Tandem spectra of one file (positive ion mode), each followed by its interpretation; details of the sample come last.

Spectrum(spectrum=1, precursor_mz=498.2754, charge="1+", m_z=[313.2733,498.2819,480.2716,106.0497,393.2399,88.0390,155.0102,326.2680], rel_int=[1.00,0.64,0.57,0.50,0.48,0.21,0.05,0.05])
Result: Fragments with one fitting formula: 106.0497 C3H8NO3+, 88.0390 C3H6NO2+. Retention time: 6.7 min.

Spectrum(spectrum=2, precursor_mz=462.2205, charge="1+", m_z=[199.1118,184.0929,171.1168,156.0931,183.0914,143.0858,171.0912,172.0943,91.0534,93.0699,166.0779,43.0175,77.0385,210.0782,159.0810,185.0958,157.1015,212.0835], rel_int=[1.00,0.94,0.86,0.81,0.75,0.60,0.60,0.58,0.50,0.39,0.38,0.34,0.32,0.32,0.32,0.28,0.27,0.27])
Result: Fragments with one fitting formula: 171.1168 C13H15+, 171.0912 C11H11N2+, 157.1015 C12H13+, 143.0858 C11H11+, 93.0699 C7H9+, 91.0534 C7H7+, 77.0385 C6H5+, 43.0175 C2H3O+. Retention time: 6.7 min.

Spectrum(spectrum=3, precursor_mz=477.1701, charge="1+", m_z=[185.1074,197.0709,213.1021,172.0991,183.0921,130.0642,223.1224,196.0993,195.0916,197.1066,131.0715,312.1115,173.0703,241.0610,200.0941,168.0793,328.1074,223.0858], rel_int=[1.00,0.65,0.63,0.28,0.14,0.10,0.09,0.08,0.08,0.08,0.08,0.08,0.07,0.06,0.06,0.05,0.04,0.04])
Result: Fragments with one fitting formula: 130.0642 C9H8N+. Candidate ion formulas, none certain: C19H29N2O12+ 0.19. Retention time: 6.6 min.

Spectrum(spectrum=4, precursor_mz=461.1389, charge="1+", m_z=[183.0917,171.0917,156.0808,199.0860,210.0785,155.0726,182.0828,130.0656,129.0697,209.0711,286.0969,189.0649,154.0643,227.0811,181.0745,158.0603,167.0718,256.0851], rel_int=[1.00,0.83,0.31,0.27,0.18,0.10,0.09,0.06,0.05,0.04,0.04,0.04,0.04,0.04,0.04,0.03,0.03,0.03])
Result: Fragments with one fitting formula: 156.0808 C11H10N+, 130.0656 C9H8N+. Retention time: 6.7 min.

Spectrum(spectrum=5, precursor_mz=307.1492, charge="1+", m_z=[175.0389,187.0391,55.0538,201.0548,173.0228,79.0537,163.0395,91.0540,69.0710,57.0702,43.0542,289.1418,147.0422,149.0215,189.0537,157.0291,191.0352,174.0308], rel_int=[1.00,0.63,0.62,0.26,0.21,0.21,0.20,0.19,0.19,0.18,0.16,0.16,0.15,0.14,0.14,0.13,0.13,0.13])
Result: Fragments with one fitting formula: 91.0540 C7H7+, 79.0537 C6H7+, 57.0702 C4H9+, 55.0538 C4H7+, 43.0542 C3H7+. Retention time: 6.7 min.

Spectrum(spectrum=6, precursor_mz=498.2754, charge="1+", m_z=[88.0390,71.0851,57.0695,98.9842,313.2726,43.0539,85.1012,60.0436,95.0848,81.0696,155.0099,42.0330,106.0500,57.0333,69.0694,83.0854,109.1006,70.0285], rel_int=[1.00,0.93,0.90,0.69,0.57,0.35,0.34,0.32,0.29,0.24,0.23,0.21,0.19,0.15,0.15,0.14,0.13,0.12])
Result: Fragments with one fitting formula: 109.1006 C8H13+, 106.0500 C3H8NO3+, 95.0848 C7H11+, 88.0390 C3H6NO2+, 85.1012 C6H13+, 83.0854 C6H11+, 81.0696 C6H9+, 71.0851 C5H11+, 70.0285 C3H4NO+, 69.0694 C5H9+, 60.0436 C2H6NO+, 57.0695 C4H9+, 57.0333 C3H5O+, 43.0539 C3H7+, 42.0330 C2H4N+. Retention time: 6.7 min.

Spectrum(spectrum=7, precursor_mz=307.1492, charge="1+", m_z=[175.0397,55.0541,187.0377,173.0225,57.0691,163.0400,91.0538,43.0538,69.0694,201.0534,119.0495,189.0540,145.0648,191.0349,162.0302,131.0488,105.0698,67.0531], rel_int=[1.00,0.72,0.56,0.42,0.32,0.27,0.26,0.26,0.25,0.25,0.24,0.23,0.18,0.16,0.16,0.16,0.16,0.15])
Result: Best ion formula, uncertain: C15H24NaO5+. The call may need more than this one scan. Retention time: 6.8 min.

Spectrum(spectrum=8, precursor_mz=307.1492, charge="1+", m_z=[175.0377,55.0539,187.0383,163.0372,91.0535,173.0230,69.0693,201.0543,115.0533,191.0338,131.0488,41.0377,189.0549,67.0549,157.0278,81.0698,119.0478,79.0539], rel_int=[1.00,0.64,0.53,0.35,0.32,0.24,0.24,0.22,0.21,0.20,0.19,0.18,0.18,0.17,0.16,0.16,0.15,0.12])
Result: Fragments with one fitting formula: 91.0535 C7H7+, 81.0698 C6H9+, 79.0539 C6H7+, 69.0693 C5H9+, 67.0549 C5H7+, 55.0539 C4H7+, 41.0377 C3H5+. Retention time: 6.6 min.

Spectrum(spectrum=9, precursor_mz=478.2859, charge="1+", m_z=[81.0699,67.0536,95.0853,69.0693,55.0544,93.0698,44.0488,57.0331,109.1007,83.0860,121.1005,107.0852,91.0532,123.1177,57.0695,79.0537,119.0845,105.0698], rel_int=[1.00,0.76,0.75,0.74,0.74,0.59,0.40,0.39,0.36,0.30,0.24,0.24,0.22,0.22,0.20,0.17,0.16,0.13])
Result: Fragments with one fitting formula: 123.1177 C9H15+, 121.1005 C9H13+, 109.1007 C8H13+, 107.0852 C8H11+, 105.0698 C8H9+, 95.0853 C7H11+, 93.0698 C7H9+, 83.0860 C6H11+, 81.0699 C6H9+, 79.0537 C6H7+, 69.0693 C5H9+, 67.0536 C5H7+, 57.0695 C4H9+, 57.0331 C3H5O+, 55.0544 C4H7+, 44.0488 C2H6N+. Retention time: 6.7 min.

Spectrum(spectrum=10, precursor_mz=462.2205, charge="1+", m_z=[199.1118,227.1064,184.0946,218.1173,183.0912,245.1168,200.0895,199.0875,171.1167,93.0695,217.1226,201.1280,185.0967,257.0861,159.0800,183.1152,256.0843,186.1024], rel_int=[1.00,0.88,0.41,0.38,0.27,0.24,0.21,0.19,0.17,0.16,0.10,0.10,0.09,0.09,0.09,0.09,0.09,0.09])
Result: Fragments with one fitting formula: 171.1167 C13H15+, 93.0695 C7H9+. Candidate ion formulas, none certain: C19H38NNaO8P+ 0.10. Retention time: 6.7 min.

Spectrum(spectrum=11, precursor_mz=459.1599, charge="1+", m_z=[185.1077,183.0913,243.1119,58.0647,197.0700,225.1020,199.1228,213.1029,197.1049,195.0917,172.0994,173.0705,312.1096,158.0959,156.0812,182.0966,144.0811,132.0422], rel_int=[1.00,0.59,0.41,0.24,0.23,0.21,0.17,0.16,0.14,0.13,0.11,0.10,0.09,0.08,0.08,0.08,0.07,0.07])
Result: Fragments with one fitting formula: 158.0959 C11H12N+, 156.0812 C11H10N+, 144.0811 C10H10N+, 58.0647 C3H8N+. Candidate ion formulas, none certain: C19H27N2O11+ 0.33. Retention time: 6.6 min.

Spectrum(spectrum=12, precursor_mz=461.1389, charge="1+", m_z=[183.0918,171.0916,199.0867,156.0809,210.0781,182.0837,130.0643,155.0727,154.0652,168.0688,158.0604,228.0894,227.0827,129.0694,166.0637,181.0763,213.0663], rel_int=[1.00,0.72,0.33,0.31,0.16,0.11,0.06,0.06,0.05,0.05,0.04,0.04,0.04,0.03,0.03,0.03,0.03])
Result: Fragments with one fitting formula: 156.0809 C11H10N+, 130.0643 C9H8N+. Candidate ion formulas, none certain: C18H25N2O12+ 0.34. Retention time: 6.6 min.

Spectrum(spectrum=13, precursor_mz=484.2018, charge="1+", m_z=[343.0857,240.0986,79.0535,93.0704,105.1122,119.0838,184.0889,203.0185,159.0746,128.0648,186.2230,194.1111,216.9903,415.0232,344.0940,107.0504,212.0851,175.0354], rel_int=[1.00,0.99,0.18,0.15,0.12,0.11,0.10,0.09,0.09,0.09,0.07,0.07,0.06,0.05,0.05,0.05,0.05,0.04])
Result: Fragments with one fitting formula: 93.0704 C7H9+, 79.0535 C6H7+. Retention time: 6.7 min.

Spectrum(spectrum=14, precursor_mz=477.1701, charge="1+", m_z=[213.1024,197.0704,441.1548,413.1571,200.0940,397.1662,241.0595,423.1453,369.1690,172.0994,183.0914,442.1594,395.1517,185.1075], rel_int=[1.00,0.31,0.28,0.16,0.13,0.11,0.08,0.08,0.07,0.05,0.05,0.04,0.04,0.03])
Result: Candidate ion formulas, none certain: C23H24F3N4O4+ 0.23. Retention time: 6.6 min.

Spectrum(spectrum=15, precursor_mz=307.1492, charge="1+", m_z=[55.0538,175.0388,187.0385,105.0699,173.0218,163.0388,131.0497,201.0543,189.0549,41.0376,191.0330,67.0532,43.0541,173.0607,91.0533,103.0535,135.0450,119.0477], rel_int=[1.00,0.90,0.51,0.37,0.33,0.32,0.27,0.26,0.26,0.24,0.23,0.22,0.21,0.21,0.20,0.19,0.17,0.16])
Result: Fragments with one fitting formula: 105.0699 C8H9+, 103.0535 C8H7+, 55.0538 C4H7+, 43.0541 C3H7+, 41.0376 C3H5+. Retention time: 6.7 min.

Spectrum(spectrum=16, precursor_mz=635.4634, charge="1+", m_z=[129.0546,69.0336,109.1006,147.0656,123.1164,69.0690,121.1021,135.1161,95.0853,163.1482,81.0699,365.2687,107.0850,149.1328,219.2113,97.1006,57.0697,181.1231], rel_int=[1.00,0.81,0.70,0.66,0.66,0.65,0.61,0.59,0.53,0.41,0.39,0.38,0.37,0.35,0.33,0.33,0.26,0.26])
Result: Fragments with one fitting formula: 163.1482 C12H19+, 149.1328 C11H17+, 135.1161 C10H15+, 123.1164 C9H15+, 109.1006 C8H13+, 107.0850 C8H11+, 97.1006 C7H13+, 95.0853 C7H11+, 81.0699 C6H9+, 69.0690 C5H9+, 57.0697 C4H9+. Candidate ion formulas, none certain: C41H63O5+ 0.29; C36H63N2O7+ 0.14. Retention time: 6.6 min.

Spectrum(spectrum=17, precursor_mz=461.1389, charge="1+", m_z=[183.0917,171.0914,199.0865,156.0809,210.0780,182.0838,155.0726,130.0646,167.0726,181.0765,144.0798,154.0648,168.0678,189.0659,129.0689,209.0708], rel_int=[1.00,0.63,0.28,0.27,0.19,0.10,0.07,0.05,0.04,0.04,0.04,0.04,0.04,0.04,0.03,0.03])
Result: Fragments with one fitting formula: 171.0914 C11H11N2+, 156.0809 C11H10N+, 130.0646 C9H8N+. Candidate ion formulas, none certain: C18H25N2O12+ 0.30. Retention time: 6.7 min.

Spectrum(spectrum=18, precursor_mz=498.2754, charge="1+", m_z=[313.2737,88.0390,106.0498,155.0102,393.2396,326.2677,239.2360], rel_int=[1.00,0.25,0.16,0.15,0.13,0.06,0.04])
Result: Fragments with one fitting formula: 106.0498 C3H8NO3+, 88.0390 C3H6NO2+. Retention time: 6.7 min.

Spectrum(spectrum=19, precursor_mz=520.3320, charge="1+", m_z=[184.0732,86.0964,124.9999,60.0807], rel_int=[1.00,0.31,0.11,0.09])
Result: Fragments with one fitting formula: 86.0964 C5H12N+, 60.0807 C3H10N+. Retention time: 6.8 min.

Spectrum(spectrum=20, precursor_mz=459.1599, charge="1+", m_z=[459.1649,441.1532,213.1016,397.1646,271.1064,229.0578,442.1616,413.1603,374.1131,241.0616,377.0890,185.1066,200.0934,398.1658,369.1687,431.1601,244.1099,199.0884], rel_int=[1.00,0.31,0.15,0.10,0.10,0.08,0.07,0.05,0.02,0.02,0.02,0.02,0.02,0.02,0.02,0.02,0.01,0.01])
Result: Reads as metal adduct ion. Retention time: 6.6 min.

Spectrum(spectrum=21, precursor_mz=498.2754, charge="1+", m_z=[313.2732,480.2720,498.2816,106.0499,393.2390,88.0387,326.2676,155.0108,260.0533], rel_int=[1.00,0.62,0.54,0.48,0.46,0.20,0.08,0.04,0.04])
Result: Fragments with one fitting formula: 106.0499 C3H8NO3+, 88.0387 C3H6NO2+. Retention time: 6.7 min.

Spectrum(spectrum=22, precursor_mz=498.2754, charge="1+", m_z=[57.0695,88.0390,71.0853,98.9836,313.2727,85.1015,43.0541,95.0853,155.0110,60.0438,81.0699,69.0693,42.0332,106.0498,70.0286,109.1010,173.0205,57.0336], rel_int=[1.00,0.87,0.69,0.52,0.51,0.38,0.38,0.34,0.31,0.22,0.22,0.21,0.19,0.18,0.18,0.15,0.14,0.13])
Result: Fragments with one fitting formula: 109.1010 C8H13+, 106.0498 C3H8NO3+, 95.0853 C7H11+, 88.0390 C3H6NO2+, 85.1015 C6H13+, 81.0699 C6H9+, 71.0853 C5H11+, 70.0286 C3H4NO+, 69.0693 C5H9+, 60.0438 C2H6NO+, 57.0695 C4H9+, 57.0336 C3H5O+, 43.0541 C3H7+, 42.0332 C2H4N+. Retention time: 6.7 min.

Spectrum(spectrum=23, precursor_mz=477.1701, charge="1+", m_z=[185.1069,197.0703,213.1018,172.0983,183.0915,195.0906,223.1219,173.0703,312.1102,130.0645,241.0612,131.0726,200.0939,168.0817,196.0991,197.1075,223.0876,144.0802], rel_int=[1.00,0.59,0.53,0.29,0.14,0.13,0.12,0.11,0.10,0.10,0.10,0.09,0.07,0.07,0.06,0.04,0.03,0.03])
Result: Fragments with one fitting formula: 130.0645 C9H8N+. Candidate ion formulas, none certain: C19H29N2O12+ 0.28. Retention time: 6.6 min.

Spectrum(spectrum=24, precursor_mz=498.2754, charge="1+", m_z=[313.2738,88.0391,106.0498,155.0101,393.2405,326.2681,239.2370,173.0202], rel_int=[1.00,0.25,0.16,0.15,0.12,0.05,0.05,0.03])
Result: Fragments with one fitting formula: 106.0498 C3H8NO3+, 88.0391 C3H6NO2+. Retention time: 6.7 min.

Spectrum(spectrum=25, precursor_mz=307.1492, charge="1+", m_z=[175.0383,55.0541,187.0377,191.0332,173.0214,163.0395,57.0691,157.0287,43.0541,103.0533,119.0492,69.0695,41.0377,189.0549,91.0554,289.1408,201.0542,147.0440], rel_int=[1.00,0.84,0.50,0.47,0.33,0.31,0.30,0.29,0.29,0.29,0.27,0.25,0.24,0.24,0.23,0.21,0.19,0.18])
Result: Fragments with one fitting formula: 69.0695 C5H9+, 57.0691 C4H9+, 55.0541 C4H7+, 43.0541 C3H7+, 41.0377 C3H5+. Retention time: 6.6 min.

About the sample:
Organism or sample type: Penicillium atrosanguineum
MS platform: 6545 Q-TOF LC/MS
Preparation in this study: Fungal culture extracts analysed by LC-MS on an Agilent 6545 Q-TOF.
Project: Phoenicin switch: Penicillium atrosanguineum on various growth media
